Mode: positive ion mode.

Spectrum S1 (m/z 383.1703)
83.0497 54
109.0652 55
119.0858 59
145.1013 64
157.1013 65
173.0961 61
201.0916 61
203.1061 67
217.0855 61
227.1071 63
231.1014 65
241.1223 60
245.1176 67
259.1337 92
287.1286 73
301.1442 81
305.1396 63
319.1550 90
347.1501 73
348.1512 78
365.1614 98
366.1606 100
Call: C19H27O8+; most likely C19H26O8 as [M+H]+. No structure assigned. RT = 323 s.
Peaks:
  83.0497 = C5H7O+
  109.0652 = C7H9O+
  119.0858 = C9H11+
  157.1013 = C12H13+
  173.0961 = C12H13O+
  201.0916 = C13H13O2+ loss of C6H14O6
  241.1223 = C16H17O2+ loss of C3H10O6
  245.1176 = C15H17O3+ loss of C4H10O5
  259.1337 = C16H19O3+ loss of C3H8O5
  287.1286 = C17H19O4+ loss of C2H8O4
  301.1442 = C18H21O4+ loss of CH6O4
  305.1396 = C17H21O5+ loss of C2H6O3
  319.1550 = C18H23O5+ loss of CH2O2 + H2O
  347.1501 = C19H23O6+ loss of 2 H2O
  365.1614 = C19H25O7+ loss of H2O

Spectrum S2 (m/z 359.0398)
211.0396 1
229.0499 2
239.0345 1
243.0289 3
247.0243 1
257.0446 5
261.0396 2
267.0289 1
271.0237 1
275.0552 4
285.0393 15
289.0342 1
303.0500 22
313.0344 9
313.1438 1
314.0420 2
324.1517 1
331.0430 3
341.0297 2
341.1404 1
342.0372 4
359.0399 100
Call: C17H11O9+; most likely C17H10O9 as [M+H]+. No structure assigned. RT = 378 s

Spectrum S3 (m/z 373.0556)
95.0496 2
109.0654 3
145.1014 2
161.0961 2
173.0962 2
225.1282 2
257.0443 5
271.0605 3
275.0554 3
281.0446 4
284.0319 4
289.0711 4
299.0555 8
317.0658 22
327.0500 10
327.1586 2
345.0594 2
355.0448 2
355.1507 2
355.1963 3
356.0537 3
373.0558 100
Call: C18H13O9+; most likely C18H12O9 as [M+H]+. No structure assigned. RT = 424 s

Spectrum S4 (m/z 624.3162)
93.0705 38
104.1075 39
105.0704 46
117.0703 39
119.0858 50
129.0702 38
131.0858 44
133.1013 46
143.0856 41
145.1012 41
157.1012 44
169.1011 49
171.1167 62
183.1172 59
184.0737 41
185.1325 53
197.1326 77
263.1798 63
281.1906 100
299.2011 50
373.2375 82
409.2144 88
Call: By mass alone: 143.0856 C11H11+, 133.1013 C10H13+, 131.0858 C10H11+, 129.0702 C10H9+, 119.0858 C9H11+, 117.0703 C9H9+, 105.0704 C8H9+, 104.1075 C5H14NO+, 93.0705 C7H9+. No confident formula. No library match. RT = 505 s

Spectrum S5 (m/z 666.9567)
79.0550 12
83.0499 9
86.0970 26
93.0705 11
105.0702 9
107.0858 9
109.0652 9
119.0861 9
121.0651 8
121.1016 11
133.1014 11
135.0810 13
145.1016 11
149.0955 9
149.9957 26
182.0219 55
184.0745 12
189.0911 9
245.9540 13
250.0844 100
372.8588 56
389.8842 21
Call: By mass alone: 135.0810 C9H11O+, 133.1014 C10H13+, 121.1016 C9H13+, 121.0651 C8H9O+, 119.0861 C9H11+, 109.0652 C7H9O+, 107.0858 C8H11+, 105.0702 C8H9+, 93.0705 C7H9+, 86.0970 C5H12N+, 83.0499 C5H7O+, 79.0550 C6H7+. No confident formula. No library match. RT = 536 s

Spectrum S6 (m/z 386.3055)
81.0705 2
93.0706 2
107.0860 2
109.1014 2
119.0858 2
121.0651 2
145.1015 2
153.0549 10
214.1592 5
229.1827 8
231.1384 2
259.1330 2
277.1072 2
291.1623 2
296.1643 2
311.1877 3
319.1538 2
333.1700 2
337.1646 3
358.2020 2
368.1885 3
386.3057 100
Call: By mass alone: 153.0549 C8H9O3+, 121.0651 C8H9O+, 119.0858 C9H11+, 109.1014 C8H13+, 107.0860 C8H11+, 93.0706 C7H9+, 81.0705 C6H9+. No confident formula. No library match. RT = 564 s

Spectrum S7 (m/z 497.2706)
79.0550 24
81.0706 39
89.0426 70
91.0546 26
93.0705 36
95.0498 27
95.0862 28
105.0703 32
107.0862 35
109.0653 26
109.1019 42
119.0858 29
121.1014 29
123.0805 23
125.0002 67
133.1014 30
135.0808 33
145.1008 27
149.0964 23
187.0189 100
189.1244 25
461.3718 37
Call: By mass alone: 149.0964 C10H13O+, 135.0808 C9H11O+, 133.1014 C10H13+, 123.0805 C8H11O+, 121.1014 C9H13+, 119.0858 C9H11+, 109.1019 C8H13+, 109.0653 C7H9O+, 107.0862 C8H11+, 105.0703 C8H9+, 95.0862 C7H11+, 95.0498 C6H7O+, 93.0705 C7H9+, 91.0546 C7H7+, 81.0706 C6H9+, 79.0550 C6H7+. No confident formula. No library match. RT = 587 s

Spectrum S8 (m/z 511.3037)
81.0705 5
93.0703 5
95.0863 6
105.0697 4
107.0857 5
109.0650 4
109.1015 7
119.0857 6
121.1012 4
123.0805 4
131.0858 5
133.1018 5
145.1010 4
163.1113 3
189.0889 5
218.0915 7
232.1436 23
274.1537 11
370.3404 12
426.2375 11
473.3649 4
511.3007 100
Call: By mass alone: 133.1018 C10H13+, 131.0858 C10H11+, 123.0805 C8H11O+, 121.1012 C9H13+, 119.0857 C9H11+, 109.1015 C8H13+, 109.0650 C7H9O+, 107.0857 C8H11+, 95.0863 C7H11+, 93.0703 C7H9+, 81.0705 C6H9+. No confident formula. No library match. RT = 649 s

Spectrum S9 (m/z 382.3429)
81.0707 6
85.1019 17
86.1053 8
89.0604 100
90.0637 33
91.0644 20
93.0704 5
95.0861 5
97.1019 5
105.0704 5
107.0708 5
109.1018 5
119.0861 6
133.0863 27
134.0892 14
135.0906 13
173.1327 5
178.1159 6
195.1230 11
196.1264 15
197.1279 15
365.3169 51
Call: Ion formula probably C22H44N3O2+. RT = 655 s.
Peaks:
  81.0707 = C6H9+
  85.1019 = C6H13+
  95.0861 = C7H11+
  97.1019 = C7H13+
  105.0704 = C8H9+
  109.1018 = C8H13+
  119.0861 = C9H11+
  173.1327 = C13H17+
  365.3169 = C22H41N2O2+ loss of NH3

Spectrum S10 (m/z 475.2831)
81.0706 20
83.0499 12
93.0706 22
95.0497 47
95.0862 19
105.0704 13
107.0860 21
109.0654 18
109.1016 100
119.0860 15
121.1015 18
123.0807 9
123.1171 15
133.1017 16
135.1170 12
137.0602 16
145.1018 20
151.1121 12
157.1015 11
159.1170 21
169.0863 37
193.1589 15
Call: Tentative formulas, best first: C31H39O4+ (score 0.53, explains 100%); C24H44O7P+ (score 0.38, explains 100%). If right, neutral C31H38O4, [M+H]+. Under C31H39O4+: fragment formulas: 193.1589 C13H21O+, 169.0863 C9H13O3+, 159.1170 C12H15+, 157.1015 C12H13+, 151.1121 C10H15O+, 137.0602 C8H9O2+, 135.1170 C10H15+, 133.1017 C10H13+, 123.1171 C9H15+, 123.0807 C8H11O+, 121.1015 C9H13+, 119.0860 C9H11+, 109.1016 C8H13+, 109.0654 C7H9O+, 107.0860 C8H11+, 105.0704 C8H9+, 95.0862 C7H11+, 95.0497 C6H7O+, 93.0706 C7H9+, 83.0499 C5H7O+, 81.0706 C6H9+. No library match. RT = 660 s

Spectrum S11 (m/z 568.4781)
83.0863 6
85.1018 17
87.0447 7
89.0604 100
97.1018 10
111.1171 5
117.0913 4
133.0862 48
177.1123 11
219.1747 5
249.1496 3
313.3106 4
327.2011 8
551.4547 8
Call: [M+NH4]+ of C30H62O8; a weak lead is CCCCCCCCCCCCCCCCOCCOCCOCCOCCOCCOCCOCCO or something close to it. Class: Organooxygen compounds. RT = 705 s.
Peaks:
  83.0863 = C6H11+
  85.1018 = C6H13+
  87.0447 = C4H7O2+
  97.1018 = C7H13+
  111.1171 = C8H15+
  117.0913 = C6H13O2+
  219.1747 = C15H23O+
  551.4547 = C30H63O8+ loss of NH3
Chance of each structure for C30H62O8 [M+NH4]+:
  CCCCCCCCCCCCCCCCOCCOCCOCCOCCOCCOCCOCCO (69%)
  other (31%)

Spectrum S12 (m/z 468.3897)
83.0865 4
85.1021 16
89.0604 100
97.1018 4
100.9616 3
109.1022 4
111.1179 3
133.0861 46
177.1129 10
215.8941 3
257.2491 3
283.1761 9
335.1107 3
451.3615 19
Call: C24H54NO7+; most likely C24H50O7 as [M+NH4]+. No structure assigned. Class: Organooxygen compounds. RT = 725 s.
Peaks:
  85.1021 = C6H13+
  109.1022 = C8H13+
  283.1761 = C12H27O7+ loss of C12H27N
Chance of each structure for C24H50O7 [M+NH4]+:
  Hexaethylene glycol monododecyl ether, CCCCCCCCCCCCOCCOCCOCCOCCOCCOCCO (38%)
  CCCCCCCCCCC(C)OCCOCCOCCOCCOCCOCCO (in silico) (5%)
  other (57%)

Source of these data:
Source given for the study: environmental samples
Mass spectrometer: Q Exactive
Preparation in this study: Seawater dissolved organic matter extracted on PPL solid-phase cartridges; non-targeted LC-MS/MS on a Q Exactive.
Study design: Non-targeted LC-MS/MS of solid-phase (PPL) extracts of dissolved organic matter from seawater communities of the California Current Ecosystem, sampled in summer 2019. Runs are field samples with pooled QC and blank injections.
Extract: PPL solid-phase extraction
Setting: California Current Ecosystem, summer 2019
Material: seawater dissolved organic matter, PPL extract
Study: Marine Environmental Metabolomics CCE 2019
